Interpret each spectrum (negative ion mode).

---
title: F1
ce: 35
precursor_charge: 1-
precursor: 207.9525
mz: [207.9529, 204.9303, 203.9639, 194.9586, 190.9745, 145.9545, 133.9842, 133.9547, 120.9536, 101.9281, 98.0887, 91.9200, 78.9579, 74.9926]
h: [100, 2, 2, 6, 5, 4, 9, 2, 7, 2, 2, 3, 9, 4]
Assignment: Reads as inorganic or metal-containing ion. (p = 0.65). Elutes at 12.4 min.

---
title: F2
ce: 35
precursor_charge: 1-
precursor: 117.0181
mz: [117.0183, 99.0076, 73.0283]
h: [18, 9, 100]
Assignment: [M-H]- of C4H6O4, probably Succinic acid, O=C(O)CCC(=O)O. (p = 0.72). Elutes at 12.5 min.
Candidates for C4H6O4 [M-H]-, with the chance of each: 72% Succinic acid, O=C(O)CCC(=O)O; 28% none of these
Peaks: 117.0183 = C4H5O4- precursor; 99.0076 = C4H3O3- loss of H2O; 73.0283 = C3H5O2- loss of CO2

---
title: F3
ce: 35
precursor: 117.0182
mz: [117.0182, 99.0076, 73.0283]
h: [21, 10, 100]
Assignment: [M-H]- of C4H6O4, probably Succinic acid, O=C(O)CCC(=O)O. (p = 0.72). Elutes at 12.3 min.
Candidates for C4H6O4 [M-H]-, with the chance of each: 72% Succinic acid, O=C(O)CCC(=O)O; 28% none of these
Peaks: 117.0182 = C4H5O4- precursor; 99.0076 = C4H3O3- loss of H2O; 73.0283 = C3H5O2- loss of CO2

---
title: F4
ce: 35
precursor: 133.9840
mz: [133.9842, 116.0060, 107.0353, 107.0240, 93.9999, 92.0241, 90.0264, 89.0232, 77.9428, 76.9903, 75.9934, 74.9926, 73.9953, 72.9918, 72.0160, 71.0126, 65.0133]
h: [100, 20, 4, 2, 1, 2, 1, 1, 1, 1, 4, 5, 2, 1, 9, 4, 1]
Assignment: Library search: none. No formula scored well. Fragments with one fitting formula: 72.9918 C2HO3-. Elutes at 13.2 min.

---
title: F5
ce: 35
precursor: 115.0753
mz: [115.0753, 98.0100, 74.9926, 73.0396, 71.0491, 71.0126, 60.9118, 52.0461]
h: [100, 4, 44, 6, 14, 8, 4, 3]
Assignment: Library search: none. No formula scored well. Fragments with one fitting formula: 73.0396 C2H5N2O-, 71.0126 C3H3O2-. Elutes at 13.8 min.

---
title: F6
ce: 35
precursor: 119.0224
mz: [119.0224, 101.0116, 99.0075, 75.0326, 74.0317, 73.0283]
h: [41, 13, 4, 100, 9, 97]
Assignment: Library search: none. No formula scored well. Precursor loses H2O to 101.0116, CO2 to 75.0326. Fragments with one fitting formula: 73.0283 C3H5O2-. Elutes at 12.5 min.

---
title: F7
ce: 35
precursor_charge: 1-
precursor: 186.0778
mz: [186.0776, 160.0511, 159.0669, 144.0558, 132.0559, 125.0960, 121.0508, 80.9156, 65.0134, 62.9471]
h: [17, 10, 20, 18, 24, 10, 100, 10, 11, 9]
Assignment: C9H8N5-; most likely C9H9N5 as [M-H]-. No structure assigned. A better scan would help confirm this. (p = 0.78). Elutes at 12.4 min.
Peaks: 186.0776 = C9H8N5- precursor; 159.0669 = C8H7N4- loss of HCN; 144.0558 = C8H6N3- loss of CH2N2; 132.0559 = C7H6N3- loss of C2H2N2; 121.0508 = C5H5N4- loss of C4H3N; 65.0134 = C3HN2- loss of C6H7N3

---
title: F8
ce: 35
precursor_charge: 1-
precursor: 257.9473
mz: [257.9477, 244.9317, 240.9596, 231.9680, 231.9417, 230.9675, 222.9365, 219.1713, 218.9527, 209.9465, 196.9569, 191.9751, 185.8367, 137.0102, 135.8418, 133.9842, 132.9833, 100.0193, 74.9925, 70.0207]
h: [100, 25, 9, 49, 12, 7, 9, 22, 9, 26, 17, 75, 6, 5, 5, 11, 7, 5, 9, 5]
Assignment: Reads as inorganic or metal-containing ion. (p = 0.80). Elutes at 12.9 min.

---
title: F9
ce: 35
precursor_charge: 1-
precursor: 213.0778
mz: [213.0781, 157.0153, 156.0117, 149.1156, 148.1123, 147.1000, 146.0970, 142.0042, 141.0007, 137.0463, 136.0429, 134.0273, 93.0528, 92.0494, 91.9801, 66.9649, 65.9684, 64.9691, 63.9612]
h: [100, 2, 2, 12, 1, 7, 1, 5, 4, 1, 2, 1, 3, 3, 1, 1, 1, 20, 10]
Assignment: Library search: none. No formula scored well. Precursor loses C4H8 to 157.0153. Fragments with one fitting formula: 149.1156 C7H17O3-, 148.1123 C10H14N-. Elutes at 13.2 min.

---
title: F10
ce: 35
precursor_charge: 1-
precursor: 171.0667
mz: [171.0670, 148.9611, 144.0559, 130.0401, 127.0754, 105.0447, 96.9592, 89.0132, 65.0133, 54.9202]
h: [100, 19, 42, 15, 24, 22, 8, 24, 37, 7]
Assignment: Tentative composition C9H7N4-. This spectrum alone may not be enough to confirm it. (p = 0.71). Elutes at 13.6 min.
Candidates for C9H8N4 [M-H]-, with the chance of each: 13% 2-(2-phenylhydrazinyl)propanedinitrile, N#CC(C#N)NNc1ccccc1; 4% CC(CC(C#N)C#N)C(C#N)C#N (in silico); 4% 2-ethylpropane-1,1,3,3-tetracarbonitrile, CCC(C(C#N)C#N)C(C#N)C#N; 79% none of these
Peaks: 171.0670 = C9H7N4- precursor; 144.0559 = C8H6N3- loss of HCN; 130.0401 = C7H4N3- loss of C2H3N; 105.0447 = C6H5N2- loss of C3H2N2; 65.0133 = C3HN2- loss of C6H6N2

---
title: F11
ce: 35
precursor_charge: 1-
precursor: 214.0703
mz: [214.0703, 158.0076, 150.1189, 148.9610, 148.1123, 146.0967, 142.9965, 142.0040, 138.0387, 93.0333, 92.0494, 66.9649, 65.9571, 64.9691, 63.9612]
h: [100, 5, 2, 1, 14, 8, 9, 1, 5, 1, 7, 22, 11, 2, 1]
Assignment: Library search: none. No formula scored well. Precursor loses C4H8 to 158.0076. Fragments with one fitting formula: 142.9965 C5H3O5-. Elutes at 13.6 min.

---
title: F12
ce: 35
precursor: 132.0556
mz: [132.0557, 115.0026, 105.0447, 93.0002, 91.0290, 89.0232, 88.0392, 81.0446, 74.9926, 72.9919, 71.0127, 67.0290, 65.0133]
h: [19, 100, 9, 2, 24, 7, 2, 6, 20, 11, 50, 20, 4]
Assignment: Ion formula C7H6N3-; adduct and structure open. A better scan would help confirm this. Some main peaks are unassigned, so the spectrum may be mixed. Elutes at 13.2 min.

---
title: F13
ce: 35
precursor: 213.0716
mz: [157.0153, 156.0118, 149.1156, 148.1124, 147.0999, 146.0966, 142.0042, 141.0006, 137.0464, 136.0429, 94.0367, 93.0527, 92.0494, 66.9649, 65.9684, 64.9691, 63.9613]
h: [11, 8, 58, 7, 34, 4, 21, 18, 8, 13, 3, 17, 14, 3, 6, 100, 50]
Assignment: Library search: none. No formula scored well. The spectrum may be mixed. Elutes at 13.3 min.

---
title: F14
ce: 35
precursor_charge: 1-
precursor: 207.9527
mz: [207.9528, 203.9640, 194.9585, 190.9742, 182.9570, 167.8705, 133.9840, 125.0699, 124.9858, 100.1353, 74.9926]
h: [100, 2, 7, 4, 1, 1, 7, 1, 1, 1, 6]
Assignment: Reads as inorganic or metal-containing ion. (p = 0.80). Elutes at 13.4 min.

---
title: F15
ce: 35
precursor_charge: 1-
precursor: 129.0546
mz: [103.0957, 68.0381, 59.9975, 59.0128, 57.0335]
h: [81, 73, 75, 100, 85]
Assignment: Tentative composition C6H9O3-. Elutes at 13.8 min.

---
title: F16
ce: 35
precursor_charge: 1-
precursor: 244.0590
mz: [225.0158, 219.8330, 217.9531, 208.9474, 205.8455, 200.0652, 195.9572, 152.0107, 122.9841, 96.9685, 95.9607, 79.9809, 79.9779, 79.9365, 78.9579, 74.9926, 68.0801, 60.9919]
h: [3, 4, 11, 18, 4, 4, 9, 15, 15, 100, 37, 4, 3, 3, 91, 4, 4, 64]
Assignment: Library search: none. Candidate ion formulas, none certain: C6H15NO7P- 0.43. Elutes at 12.4 min.

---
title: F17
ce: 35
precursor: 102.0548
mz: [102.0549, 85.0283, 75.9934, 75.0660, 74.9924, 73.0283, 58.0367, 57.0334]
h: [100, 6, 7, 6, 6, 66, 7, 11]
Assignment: C4H8NO2-; most likely C4H9NO2 as [M-H]-. No structure assigned. (p = 0.83). Elutes at 13.6 min.
Candidates for C4H9NO2 [M-H]-, with the chance of each: 13% 3-aminoisobutanoic acid, CC(CN)C(=O)O; 87% none of these
Peaks: 102.0549 = C4H8NO2- precursor; 85.0283 = C4H5O2- loss of NH3; 73.0283 = C3H5O2- loss of CH3N; 57.0334 = C3H5O- loss of CH3NO

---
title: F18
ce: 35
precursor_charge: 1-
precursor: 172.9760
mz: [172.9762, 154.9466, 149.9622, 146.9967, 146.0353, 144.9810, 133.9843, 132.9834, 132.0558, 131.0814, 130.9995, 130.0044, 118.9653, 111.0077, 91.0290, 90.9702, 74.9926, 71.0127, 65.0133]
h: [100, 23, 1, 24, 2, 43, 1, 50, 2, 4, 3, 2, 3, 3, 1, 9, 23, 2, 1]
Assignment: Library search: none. No formula scored well. Precursor loses CO to 144.9810. Fragments with one fitting formula: 111.0077 C5H3O3-. Elutes at 12.4 min.

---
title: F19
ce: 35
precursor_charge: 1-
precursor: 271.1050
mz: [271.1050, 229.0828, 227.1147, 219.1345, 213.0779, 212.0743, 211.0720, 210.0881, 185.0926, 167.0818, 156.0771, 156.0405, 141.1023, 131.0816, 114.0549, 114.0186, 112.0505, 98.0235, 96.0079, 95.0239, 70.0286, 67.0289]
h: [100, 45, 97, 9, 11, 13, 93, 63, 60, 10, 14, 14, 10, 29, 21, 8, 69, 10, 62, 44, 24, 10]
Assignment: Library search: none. Candidate ion formulas, none certain: C10H15N4O5- 0.40. Precursor loses CO2 to 227.1147. Fragments with one fitting formula: 114.0549 C5H8NO2-, 114.0186 C4H4NO3-, 70.0286 C3H4NO-, 67.0289 C3H3N2-. Elutes at 12.4 min.

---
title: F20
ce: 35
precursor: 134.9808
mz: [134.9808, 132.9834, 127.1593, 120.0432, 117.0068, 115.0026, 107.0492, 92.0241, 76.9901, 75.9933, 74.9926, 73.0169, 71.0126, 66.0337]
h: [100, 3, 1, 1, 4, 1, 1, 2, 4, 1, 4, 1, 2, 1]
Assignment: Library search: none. No formula scored well. Elutes at 13.2 min.

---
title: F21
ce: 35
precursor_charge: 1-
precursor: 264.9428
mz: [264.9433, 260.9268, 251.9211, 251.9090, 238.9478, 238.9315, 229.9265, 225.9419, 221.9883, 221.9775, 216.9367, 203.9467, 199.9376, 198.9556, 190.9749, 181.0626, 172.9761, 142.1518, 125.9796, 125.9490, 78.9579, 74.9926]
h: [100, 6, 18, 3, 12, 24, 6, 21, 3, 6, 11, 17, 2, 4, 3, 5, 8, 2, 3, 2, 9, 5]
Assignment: Reads as inorganic or metal-containing ion. (p = 0.80). Elutes at 13.6 min.

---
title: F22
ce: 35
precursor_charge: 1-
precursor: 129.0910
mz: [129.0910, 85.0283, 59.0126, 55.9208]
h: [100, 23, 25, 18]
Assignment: Tentative composition C7H13O2-. (p = 0.52). Elutes at 13.9 min.
Peaks: 129.0910 = C7H13O2- precursor; 85.0283 = C4H5O2- loss of C3H8; 59.0126 = C2H3O2- loss of C5H10

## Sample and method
Mass spectrometer: Q Exactive
Material: standard mix of compounds in water
Method: HILIC negative mode DDA
Run type: standard
Sample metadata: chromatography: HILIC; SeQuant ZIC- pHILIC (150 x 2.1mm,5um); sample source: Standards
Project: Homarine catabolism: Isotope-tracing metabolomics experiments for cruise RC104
